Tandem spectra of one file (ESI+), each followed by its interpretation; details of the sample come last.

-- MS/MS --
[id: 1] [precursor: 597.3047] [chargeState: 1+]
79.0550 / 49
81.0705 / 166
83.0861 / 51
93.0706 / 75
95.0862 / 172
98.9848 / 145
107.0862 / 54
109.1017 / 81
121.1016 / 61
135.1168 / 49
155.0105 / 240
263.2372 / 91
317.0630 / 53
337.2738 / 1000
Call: Tentatively the lipid LPI 18:2 (C27H49O12P, [M+H]+). Estimated probability 0.64. Elutes at 8.9 min.
Fragment ions: 337.2738 = C21H37O3+ | 317.0630 = C9H18O10P+ | 263.2372 = C18H31O+ | 155.0105 = C3H8O5P+ | 135.1168 = C10H15+ | 121.1016 = C9H13+ | 109.1017 = C8H13+ | 107.0862 = C8H11+ | 98.9848 = H4O4P+ | 95.0862 = C7H11+ | 93.0706 = C7H9+ | 83.0861 = C6H11+ | 81.0705 = C6H9+ | 79.0550 = C6H7+

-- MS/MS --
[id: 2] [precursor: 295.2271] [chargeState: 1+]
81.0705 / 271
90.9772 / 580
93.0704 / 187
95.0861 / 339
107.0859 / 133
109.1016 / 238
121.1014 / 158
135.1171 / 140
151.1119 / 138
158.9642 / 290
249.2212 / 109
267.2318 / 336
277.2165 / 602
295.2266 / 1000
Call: Ion C18H31O3+, likely [M+H]+ of C18H30O3; structure open. Estimated probability 0.80. Elutes at 9.0 min.
Fragment ions: 295.2266 = precursor | 277.2165 = C18H29O2+ (H2O lost) | 267.2318 = C17H31O2+ (CO lost) | 249.2212 = C17H29O+ (CH2O2 lost) | 151.1119 = C10H15O+ (C8H16O2 lost) | 135.1171 = C10H15+ (C8H16O3 lost) | 121.1014 = C9H13+ (C9H18O3 lost) | 109.1016 = C8H13+ (C10H18O3 lost) | 107.0859 = C8H11+ (C10H20O3 lost) | 95.0861 = C7H11+ | 93.0704 = C7H9+ | 81.0705 = C6H9+

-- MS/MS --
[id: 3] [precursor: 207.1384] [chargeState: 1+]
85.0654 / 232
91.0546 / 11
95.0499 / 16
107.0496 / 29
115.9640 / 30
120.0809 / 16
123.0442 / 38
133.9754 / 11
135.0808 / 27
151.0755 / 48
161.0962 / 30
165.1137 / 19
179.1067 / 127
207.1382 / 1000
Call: Ion C13H19O2+, likely [M+H]+ of C13H18O2; structure open. Estimated probability 0.86. Elutes at 9.1 min.
Fragment ions: 207.1382 = precursor | 179.1067 = C11H15O2+ (C2H4 lost) | 161.0962 = C11H13O+ (C2H6O lost) | 151.0755 = C9H11O2+ (C4H8 lost) | 135.0808 = C9H11O+ (C4H8O lost) | 123.0442 = C7H7O2+ (C6H12 lost) | 107.0496 = C7H7O+ (C6H12O lost) | 95.0499 = C6H7O+ (C7H12O lost) | 91.0546 = C7H7+ (C6H12O2 lost) | 85.0654 = C5H9O+ (C8H10O lost)
Candidates for C13H18O2 [M+H]+, with the chance of each: 1-(4-ethoxyphenyl)pentan-1-one, CCCCC(=O)c1ccc(OCC)cc1: 0.18 | other: 0.82

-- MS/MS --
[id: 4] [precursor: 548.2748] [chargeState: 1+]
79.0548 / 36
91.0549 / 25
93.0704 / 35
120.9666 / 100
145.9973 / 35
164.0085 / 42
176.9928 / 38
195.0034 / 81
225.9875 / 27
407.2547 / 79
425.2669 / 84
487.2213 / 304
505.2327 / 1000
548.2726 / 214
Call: Probably LPE 22:6, C27H44NO7P, as [M+Na]+. Estimated probability 0.78. Elutes at 9.0 min.
Fragment ions: 548.2726 = precursor | 505.2327 = C25H39NaO7P+ (C2H5N lost) | 195.0034 = C3H9NaO6P+ | 164.0085 = C2H8NNaO4P+

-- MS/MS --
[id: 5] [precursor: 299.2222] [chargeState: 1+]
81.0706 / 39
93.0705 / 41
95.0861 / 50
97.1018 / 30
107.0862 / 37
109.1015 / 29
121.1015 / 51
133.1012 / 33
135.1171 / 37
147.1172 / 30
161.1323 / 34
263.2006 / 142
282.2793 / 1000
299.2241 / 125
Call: Composition C17H31O4+; not identified further. Another ion of the same compound would help confirm this. Much of the strong signal is not assigned to this ion. Elutes at 9.0 min.

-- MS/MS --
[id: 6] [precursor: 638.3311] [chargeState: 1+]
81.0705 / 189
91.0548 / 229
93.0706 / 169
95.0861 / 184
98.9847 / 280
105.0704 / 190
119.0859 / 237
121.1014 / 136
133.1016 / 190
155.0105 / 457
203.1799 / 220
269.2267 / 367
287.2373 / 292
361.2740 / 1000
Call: Tentatively the lipid LPI 20:4 (C29H49O12P, [M+NH4]+). Estimated probability 0.57. Elutes at 9.0 min.
Fragment ions: 361.2740 = C23H37O3+ | 287.2373 = C20H31O+ | 269.2267 = C20H29+ | 203.1799 = C15H23+ | 155.0105 = C3H8O5P+ | 133.1016 = C10H13+ | 121.1014 = C9H13+ | 119.0859 = C9H11+ | 105.0704 = C8H9+ | 98.9847 = H4O4P+ | 95.0861 = C7H11+ | 93.0706 = C7H9+ | 91.0548 = C7H7+ | 81.0705 = C6H9+

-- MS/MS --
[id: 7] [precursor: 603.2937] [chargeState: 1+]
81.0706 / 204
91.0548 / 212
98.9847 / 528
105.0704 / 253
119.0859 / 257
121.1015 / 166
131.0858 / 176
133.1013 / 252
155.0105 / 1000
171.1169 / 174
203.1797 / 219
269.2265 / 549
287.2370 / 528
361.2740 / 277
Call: Ion formula probably C29H48O11P+. Estimated probability 0.69. Elutes at 8.9 min.
Fragment ions: 361.2740 = C23H37O3+ | 287.2370 = C20H31O+ | 269.2265 = C20H29+ | 203.1797 = C15H23+ | 171.1169 = C13H15+ | 155.0105 = C3H8O5P+ | 133.1013 = C10H13+ | 131.0858 = C10H11+ | 121.1015 = C9H13+ | 119.0859 = C9H11+ | 105.0704 = C8H9+ | 98.9847 = H4O4P+ | 91.0548 = C7H7+ | 81.0706 = C6H9+

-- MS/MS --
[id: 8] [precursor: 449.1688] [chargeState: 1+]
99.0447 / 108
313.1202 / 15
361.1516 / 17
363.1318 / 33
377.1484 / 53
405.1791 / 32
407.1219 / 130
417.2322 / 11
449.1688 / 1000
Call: Tentative formulas, best first: C23H26N2NaO6+, score 0.29. Neutral losses: C3H6 to 407.1219, CO2 to 405.1791. By mass alone: 99.0447 C5H7O2+. Elutes at 9.0 min.

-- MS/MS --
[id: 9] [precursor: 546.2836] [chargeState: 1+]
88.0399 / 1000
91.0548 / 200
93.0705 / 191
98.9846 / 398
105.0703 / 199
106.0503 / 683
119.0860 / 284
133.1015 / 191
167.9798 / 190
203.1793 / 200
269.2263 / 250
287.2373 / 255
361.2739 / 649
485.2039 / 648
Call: Tentatively the lipid LPS 20:4 (C26H44NO9P, [M+H]+). Estimated probability 0.57. Elutes at 9.0 min.
Fragment ions: 361.2739 = C23H37O3+ (C3H8NO6P lost) | 287.2373 = C20H31O+ | 269.2263 = C20H29+ | 203.1793 = C15H23+ | 133.1015 = C10H13+ | 119.0860 = C9H11+ | 106.0503 = C3H8NO3+ | 105.0703 = C8H9+ | 98.9846 = H4O4P+ | 93.0705 = C7H9+ | 91.0548 = C7H7+ | 88.0399 = C3H6NO2+

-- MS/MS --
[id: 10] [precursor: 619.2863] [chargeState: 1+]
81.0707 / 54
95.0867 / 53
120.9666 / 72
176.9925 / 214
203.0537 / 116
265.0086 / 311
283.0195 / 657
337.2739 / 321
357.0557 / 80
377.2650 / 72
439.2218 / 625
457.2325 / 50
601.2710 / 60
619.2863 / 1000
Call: Tentatively the lipid LPI 18:2 (C27H49O12P, [M+Na]+). Estimated probability 0.63. Elutes at 8.9 min.
Fragment ions: 619.2863 = precursor | 457.2325 = C21H39NaO7P+ (C6H10O5 lost) | 439.2218 = C21H37NaO6P+ (C6H12O6 lost) | 357.0557 = C9H19NaO11P+ | 337.2739 = C21H37O3+ | 283.0195 = C6H13NaO9P+ | 265.0086 = C6H11NaO8P+ | 203.0537 = C6H12NaO6+ | 176.9925 = C3H7NaO5P+ | 95.0867 = C7H11+ | 81.0707 = C6H9+

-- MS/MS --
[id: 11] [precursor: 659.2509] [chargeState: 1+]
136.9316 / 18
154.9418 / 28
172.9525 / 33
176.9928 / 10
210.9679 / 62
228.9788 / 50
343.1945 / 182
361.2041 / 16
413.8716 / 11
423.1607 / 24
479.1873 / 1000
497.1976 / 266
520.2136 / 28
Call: Neutral losses: C6H10O5 to 497.1976, C6H12O6 to 479.1873. Elutes at 9.0 min.

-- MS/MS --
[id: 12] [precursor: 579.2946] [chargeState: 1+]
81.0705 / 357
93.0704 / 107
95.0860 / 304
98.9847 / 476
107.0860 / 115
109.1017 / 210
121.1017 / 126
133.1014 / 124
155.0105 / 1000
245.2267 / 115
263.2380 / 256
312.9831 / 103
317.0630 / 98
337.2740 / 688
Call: Ion formula probably C27H48O11P+. Class: Glycerophospholipids. Estimated probability 0.81. Elutes at 8.9 min.
Fragment ions: 337.2740 = C21H37O3+ | 317.0630 = C9H18O10P+ | 263.2380 = C18H31O+ | 245.2267 = C18H29+ | 155.0105 = C3H8O5P+ | 133.1014 = C10H13+ | 121.1017 = C9H13+ | 109.1017 = C8H13+ | 107.0860 = C8H11+ | 98.9847 = H4O4P+ | 95.0860 = C7H11+ | 93.0704 = C7H9+ | 81.0705 = C6H9+

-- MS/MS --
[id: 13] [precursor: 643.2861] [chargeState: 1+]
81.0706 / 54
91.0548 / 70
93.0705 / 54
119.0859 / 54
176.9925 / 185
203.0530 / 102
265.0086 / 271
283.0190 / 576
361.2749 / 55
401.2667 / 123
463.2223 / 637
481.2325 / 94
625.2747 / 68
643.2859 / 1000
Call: Tentatively the lipid LPI 20:4 (C29H49O12P, [M+Na]+). Estimated probability 0.50. Elutes at 9.0 min.
Fragment ions: 643.2859 = precursor | 625.2747 = C29H47NaO11P+ (H2O lost) | 481.2325 = C23H39NaO7P+ (C6H10O5 lost) | 463.2223 = C23H37NaO6P+ (C6H12O6 lost) | 361.2749 = C23H37O3+ | 283.0190 = C6H13NaO9P+ | 265.0086 = C6H11NaO8P+ | 203.0530 = C6H12NaO6+ | 176.9925 = C3H7NaO5P+ | 119.0859 = C9H11+ | 93.0705 = C7H9+ | 91.0548 = C7H7+ | 81.0706 = C6H9+

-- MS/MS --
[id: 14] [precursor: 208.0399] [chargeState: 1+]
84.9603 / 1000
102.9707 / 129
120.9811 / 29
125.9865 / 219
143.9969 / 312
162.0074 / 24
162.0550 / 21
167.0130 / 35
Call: Reads as calcium adduct ion (CaC7H10N3O2+). Estimated probability 0.80. Elutes at 9.1 min.

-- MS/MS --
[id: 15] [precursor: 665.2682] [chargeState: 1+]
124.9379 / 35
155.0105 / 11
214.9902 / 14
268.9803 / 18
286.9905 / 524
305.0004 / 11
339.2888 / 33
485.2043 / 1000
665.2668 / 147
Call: Tentative formulas, best first: C33H42N2NaO11+, score 0.18. Neutral losses: C6H12O6 to 485.2043. Elutes at 8.9 min.

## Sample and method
Organism or sample type: Mus musculus
Acquired on: Q Exactive
Study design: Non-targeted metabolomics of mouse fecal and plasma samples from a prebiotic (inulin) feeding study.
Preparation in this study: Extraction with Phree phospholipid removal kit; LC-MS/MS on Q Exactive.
Treatment: inulin prebiotic
Material: plasma
Extract: Phree phospholipid removal kit
Data set: Plasma and Fecal Samples
